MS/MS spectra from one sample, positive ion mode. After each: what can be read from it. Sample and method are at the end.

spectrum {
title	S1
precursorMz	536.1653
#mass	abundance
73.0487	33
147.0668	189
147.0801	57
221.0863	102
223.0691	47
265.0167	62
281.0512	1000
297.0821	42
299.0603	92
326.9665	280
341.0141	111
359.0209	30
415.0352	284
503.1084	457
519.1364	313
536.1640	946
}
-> Likely siloxane background ion. (p = 0.95). Eluted at 6.9 min.

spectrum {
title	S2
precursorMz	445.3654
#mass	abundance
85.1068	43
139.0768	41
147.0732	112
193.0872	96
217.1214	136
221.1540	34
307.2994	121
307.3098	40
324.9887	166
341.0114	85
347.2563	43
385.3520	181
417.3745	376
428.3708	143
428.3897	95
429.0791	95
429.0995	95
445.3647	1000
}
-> Composition C29H49O3+; not identified further. This scan alone may not settle the call. Eluted at 6.0 min.

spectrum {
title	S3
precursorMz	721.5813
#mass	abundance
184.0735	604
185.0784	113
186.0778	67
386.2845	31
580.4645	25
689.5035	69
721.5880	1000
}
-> C39H82N2O7P+; most likely C39H81N2O7P as [M+H]+. No structure assigned. (p = 0.73). Eluted at 5.8 min.
Peaks: 721.5880: precursor; 184.0735: C5H15NO4P+

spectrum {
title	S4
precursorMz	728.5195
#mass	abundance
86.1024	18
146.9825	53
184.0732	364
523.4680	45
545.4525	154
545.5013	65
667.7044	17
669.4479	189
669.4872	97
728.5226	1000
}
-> Ion formula probably C38H76NNaO8P+. Likely class: Glycerophospholipids. This scan alone may not settle the call. (p = 0.73). Eluted at 6.0 min.
Peaks: 728.5226: precursor; 669.4479: C35H67NaO8P+ (loss of C3H9N); 545.4525: C33H62NaO4+; 523.4680: C31H64NaO4+; 146.9825: C2H5NaO4P+

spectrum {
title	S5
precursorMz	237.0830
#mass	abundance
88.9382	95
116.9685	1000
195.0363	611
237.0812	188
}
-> Reads as calcium adduct ion (CaC8H21O3S+). (p = 0.93). Eluted at 7.0 min.

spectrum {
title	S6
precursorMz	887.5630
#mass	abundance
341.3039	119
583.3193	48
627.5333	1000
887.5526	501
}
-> A weak lead: PI 38:4, C47H83O13P, [M+H]+. (p = 0.59). Eluted at 6.0 min.
Peaks: 627.5333: C41H71O4+; 341.3039: C21H41O3+

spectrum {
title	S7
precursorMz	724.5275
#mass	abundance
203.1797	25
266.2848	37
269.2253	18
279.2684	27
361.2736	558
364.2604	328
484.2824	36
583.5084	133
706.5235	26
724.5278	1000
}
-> A weak lead: PE O-36:5, C41H74NO7P, [M+H]+. (p = 0.59). Eluted at 6.6 min.
Peaks: 724.5278: precursor; 583.5084: C39H67O3+; 484.2824: C25H43NO6P+; 364.2604: C18H39NO4P+; 361.2736: C23H37O3+; 279.2684: C19H35O+; 266.2848: C18H36N+; 203.1797: C15H23+

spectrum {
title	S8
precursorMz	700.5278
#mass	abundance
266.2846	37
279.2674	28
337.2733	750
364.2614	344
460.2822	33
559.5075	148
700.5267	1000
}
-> A weak lead: PE O-34:3, C39H74NO7P, [M+H]+. (p = 0.58). Eluted at 6.7 min.
Peaks: 700.5267: precursor; 559.5075: C37H67O3+; 460.2822: C23H43NO6P+; 337.2733: C21H37O3+; 266.2846: C18H36N+

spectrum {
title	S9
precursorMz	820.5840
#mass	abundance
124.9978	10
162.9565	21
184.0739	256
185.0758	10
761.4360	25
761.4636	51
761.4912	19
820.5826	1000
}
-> Ion formula probably C47H83NO8P+. This scan alone may not settle the call. (p = 0.81). Eluted at 6.2 min.
Peaks: 820.5826: precursor; 184.0739: C5H15NO4P+

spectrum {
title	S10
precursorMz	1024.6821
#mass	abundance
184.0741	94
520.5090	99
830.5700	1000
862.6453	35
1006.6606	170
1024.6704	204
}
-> Composition C52H98NO18+; not identified further. This scan alone may not settle the call. Eluted at 5.7 min.

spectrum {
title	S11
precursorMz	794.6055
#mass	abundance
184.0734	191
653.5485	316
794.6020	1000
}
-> Probably PC O-38:5, C46H84NO7P, as [M+H]+. (p = 0.82). Eluted at 7.0 min.
Peaks: 794.6020: precursor; 184.0734: C5H15NO4P+

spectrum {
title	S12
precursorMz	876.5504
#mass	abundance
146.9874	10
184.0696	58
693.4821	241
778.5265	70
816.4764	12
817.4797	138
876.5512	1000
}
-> C50H80NNaO8P+; most likely C50H80NO8P as [M+Na]+. No structure assigned. Likely class: Glycerophospholipids. (p = 0.88). Eluted at 5.7 min.
Peaks: 876.5512: precursor; 817.4797: C47H71NaO8P+ (loss of C3H9N)

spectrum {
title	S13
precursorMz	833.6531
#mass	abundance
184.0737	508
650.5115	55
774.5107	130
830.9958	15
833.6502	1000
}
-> A weak lead: SM 44:6;O2, C49H89N2O6P, [M+H]+. (p = 0.60). Eluted at 6.6 min.
Peaks: 833.6502: precursor; 650.5115: C38H71N2O4P+•; 184.0737: C5H15NO4P+

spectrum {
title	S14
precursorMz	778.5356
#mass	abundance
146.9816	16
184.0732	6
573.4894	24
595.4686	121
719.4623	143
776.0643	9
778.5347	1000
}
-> Ion formula probably C42H78NNaO8P+. (p = 0.51). Eluted at 5.7 min.
Peaks: 778.5347: precursor; 719.4623: C39H69NaO8P+ (loss of C3H9N); 146.9816: C2H5NaO4P+

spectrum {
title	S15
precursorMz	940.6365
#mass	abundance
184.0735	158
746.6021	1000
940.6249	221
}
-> Ion formula probably C53H92NNaO9P+. (p = 0.64). Eluted at 7.0 min.

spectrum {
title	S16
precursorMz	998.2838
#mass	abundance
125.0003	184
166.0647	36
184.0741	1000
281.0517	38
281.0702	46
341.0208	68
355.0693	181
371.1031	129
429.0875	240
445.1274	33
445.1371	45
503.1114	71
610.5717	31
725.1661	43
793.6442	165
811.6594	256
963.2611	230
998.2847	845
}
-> Likely siloxane background ion. This scan alone may not settle the call. (p = 0.93). Eluted at 7.3 min.

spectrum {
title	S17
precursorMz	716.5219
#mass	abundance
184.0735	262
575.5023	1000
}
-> Ion formula probably C39H75NO8P+. Likely class: Glycerophospholipids. (p = 0.87). Eluted at 6.4 min.
Peaks: 575.5023: C37H67O4+; 184.0735: C5H15NO4P+

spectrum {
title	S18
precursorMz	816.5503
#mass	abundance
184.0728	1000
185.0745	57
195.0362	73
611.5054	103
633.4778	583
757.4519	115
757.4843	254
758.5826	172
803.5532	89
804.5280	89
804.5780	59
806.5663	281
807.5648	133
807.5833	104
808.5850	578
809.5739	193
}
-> Ion formula probably C47H79NO8P+. Eluted at 6.0 min.
Peaks: 757.4843: C44H70O8P+ (loss of C3H9N); 184.0728: C5H15NO4P+

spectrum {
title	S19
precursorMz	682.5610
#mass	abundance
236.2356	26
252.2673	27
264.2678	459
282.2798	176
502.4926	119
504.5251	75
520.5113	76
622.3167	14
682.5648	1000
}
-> Probably HexCer 34:1;O2, C40H77NO8, as [M+H-H2O]+. (p = 0.78). Eluted at 6.2 min.
Peaks: 682.5648: precursor; 520.5113: C34H66NO2+; 282.2798: C18H36NO+; 264.2678: C18H34N+; 252.2673: C17H34N+

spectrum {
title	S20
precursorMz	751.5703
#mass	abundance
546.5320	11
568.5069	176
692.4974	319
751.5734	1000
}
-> Probably SM 36:2;O2, C41H81N2O6P, as [M+Na]+. (p = 0.82). Eluted at 6.0 min.
Peaks: 751.5734: precursor; 692.4974: C38H72NNaO6P+ (loss of C3H9N)

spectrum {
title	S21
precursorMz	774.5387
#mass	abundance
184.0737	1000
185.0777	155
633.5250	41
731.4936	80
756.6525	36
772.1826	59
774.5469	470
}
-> Ion formula probably C45H77NO7P+. This scan alone may not settle the call. (p = 0.79). Eluted at 7.3 min.
Peaks: 774.5469: precursor; 633.5250: C43H69O3+; 184.0737: C5H15NO4P+

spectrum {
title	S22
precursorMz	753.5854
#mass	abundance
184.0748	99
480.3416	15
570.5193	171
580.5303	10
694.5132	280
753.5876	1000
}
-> Probably SM 36:1;O2, C41H83N2O6P, as [M+Na]+. (p = 0.88). Eluted at 6.5 min.
Peaks: 753.5876: precursor; 694.5132: C38H74NNaO6P+ (loss of C3H9N); 184.0748: C12H10NO+

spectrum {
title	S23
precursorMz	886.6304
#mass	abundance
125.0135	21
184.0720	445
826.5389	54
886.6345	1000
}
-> Ion formula probably C52H89NO8P+. Likely class: Glycerophospholipids. (p = 0.82). Eluted at 6.8 min.
Peaks: 886.6345: precursor; 184.0720: C9H12O4+•

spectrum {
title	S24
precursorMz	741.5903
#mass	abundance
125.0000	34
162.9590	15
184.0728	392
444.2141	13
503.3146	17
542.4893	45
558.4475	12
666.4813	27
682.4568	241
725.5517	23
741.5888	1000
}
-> Ion formula probably C42H82N2O6P+. (p = 0.77). Eluted at 5.8 min.
Peaks: 741.5888: precursor; 184.0728: C5H15NO4P+; 125.0000: C2H6O4P+

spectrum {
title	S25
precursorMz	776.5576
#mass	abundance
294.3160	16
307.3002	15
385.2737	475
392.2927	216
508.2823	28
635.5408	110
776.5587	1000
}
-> A weak lead: PE O-40:7, C45H78NO7P, [M+H]+. (p = 0.51). Eluted at 7.2 min.
Peaks: 776.5587: precursor; 635.5408: C43H71O3+; 508.2823: C27H43NO6P+

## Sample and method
Species named by the depositors: Homo sapiens/Rattus norvegicus
Method: QTOF positive mode
Study: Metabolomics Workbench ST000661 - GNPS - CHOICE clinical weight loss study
